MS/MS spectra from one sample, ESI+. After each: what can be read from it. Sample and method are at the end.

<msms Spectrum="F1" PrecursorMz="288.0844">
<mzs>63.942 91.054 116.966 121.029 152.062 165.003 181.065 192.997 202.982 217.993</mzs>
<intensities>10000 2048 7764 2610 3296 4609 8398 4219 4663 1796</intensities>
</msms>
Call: By mass alone: 91.054 C7H7+. Possible markers: 91.054 (benzyl or tropylium). CE 80.

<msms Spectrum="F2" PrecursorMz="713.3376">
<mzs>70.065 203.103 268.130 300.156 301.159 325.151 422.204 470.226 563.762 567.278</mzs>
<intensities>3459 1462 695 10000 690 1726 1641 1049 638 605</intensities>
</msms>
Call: By mass alone: 70.065 C4H8N+. Possible markers: 70.065 (proline immonium). CE 20.

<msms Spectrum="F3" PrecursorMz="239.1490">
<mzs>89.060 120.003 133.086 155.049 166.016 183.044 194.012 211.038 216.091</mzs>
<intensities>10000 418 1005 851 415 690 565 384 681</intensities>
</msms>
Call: [M+H]+ of C10H22O6; best candidate, uncertain: pentaethylene glycol, OCCOCCOCCOCCOCCO. Estimated probability 0.57. CE 30.
Structure candidates for C10H22O6 [M+H]+, most likely first: pentaethylene glycol, OCCOCCOCCOCCOCCO: 57% | not listed: 43%
Fragment ions: 89.060 C4H9O2+ | 133.086 C6H13O3+

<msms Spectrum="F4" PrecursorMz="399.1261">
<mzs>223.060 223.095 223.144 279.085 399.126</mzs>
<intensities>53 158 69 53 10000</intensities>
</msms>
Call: Tentative composition C16H24NaO10+. Estimated probability 0.88. CE 20.
Fragment ions: 223.060 C11H11O5+ | 223.095 C10H16NaO4+ | 399.126 C16H24NaO10+ (precursor)

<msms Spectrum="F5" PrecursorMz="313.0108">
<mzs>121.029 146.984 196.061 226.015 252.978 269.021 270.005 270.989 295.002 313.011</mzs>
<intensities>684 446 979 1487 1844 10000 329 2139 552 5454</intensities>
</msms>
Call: Reads as metal adduct ion. Estimated probability 0.60. CE 10.

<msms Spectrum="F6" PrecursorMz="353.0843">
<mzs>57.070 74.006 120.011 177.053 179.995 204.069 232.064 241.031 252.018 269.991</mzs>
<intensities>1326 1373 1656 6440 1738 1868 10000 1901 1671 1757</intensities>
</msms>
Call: Neutral losses: C6H8O6 to 177.053. By mass alone: 57.070 C4H9+. CE 25.

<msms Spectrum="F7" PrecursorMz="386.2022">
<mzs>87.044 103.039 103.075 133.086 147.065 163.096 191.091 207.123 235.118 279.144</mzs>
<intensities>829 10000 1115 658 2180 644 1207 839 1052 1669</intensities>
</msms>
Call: Likely COC(=O)COCCOCCOCCOCCOCCOCC(=O)O (C15H28O10, [M+NH4]+). Estimated probability 0.72. CE 25.
Structure candidates for C15H28O10 [M+NH4]+, most likely first: COC(=O)COCCOCCOCCOCCOCCOCC(=O)O: 72% | not listed: 28%
Fragment ions: 87.044 C4H7O2+ | 103.039 C4H7O3+ | 103.075 C5H11O2+ | 133.086 C6H13O3+ | 147.065 C6H11O4+ | 163.096 C7H15O4+ (piece *CCOCCOCC(=O)OC) | 191.091 C8H15O5+ | 207.123 C9H19O5+ (piece *CCOCCOCCOCC(=O)OC) | 235.118 C10H19O6+ | 279.144 C12H23O7+

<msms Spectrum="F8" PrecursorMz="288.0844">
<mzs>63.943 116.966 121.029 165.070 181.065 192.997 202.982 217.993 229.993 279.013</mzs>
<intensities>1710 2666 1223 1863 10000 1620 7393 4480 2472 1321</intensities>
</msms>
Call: Unknown. CE 60.

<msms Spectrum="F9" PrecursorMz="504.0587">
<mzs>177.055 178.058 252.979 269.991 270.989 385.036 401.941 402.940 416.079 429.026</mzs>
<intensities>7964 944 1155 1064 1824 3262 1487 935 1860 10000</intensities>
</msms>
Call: Neutral losses: C2H5NO2 to 429.026. Formula candidates: C13H18N3O18+, score 0.20. CE 20.

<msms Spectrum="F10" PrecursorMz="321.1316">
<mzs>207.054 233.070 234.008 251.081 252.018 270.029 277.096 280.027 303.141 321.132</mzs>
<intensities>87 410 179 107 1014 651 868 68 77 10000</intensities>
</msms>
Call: The ion is C12H26KO7+. This ion alone may not settle the call. CE 20.

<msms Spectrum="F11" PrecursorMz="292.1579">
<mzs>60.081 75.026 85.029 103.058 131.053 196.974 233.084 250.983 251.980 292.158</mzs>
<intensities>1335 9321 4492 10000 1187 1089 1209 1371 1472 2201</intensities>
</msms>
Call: Tentative composition C13H26NO4S+. Estimated probability 0.76. CE 30.
Fragment ions: 60.081 C3H10N+ | 75.026 C3H7S+ | 85.029 C4H5O2+ | 103.058 C5H11S+ | 131.053 C6H11OS+ | 233.084 C10H17O4S+ | 292.158 C13H26NO4S+ (precursor)

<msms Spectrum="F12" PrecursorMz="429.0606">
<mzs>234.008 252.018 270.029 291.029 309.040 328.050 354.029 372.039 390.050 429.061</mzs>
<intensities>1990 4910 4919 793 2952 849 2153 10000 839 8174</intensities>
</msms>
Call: Neutral losses: C2H5NO2 to 354.029. Formula candidates: C16H17N2O10S+, score 0.38. CE 20.

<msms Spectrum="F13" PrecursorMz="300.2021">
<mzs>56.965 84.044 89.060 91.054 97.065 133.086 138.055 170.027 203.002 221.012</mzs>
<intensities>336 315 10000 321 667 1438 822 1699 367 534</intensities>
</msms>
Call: Likely Hexaethylene glycol, OCCOCCOCCOCCOCCOCCO (C12H26O7, [M+NH4]+). Likely class: Organooxygen compounds. Estimated probability 0.85. CE 40.
Structure candidates for C12H26O7 [M+NH4]+, most likely first: Hexaethylene glycol, OCCOCCOCCOCCOCCOCCO: 85% | not listed: 15%
Fragment ions: 89.060 C4H9O2+ (piece *CCOCCO) | 97.065 C6H9O+ | 133.086 C6H13O3+ (piece *CCOCCOCCO)

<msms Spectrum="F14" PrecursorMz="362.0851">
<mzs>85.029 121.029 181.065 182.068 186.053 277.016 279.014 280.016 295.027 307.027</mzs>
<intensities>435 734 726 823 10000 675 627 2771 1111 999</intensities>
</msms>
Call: Ion C15H17NNaO8+, likely [M+Na]+ of C15H17NO8; structure open. Likely class: Organooxygen compounds. This scan alone may not settle the call. Estimated probability 0.72. CE 40.
Fragment ions: 85.029 C4H5O2+ | 121.029 C7H5O2+ | 181.065 C13H9O+ | 186.053 C9H9NNaO2+ | 279.014 C12H7O8+

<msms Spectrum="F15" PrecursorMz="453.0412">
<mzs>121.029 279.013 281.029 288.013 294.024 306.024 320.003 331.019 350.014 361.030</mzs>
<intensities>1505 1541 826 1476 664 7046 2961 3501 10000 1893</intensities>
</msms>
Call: Formula candidates: C17H18BrN4O6+, score 0.20. CE 50.

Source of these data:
Organism listed for the study: Homo sapiens
Study: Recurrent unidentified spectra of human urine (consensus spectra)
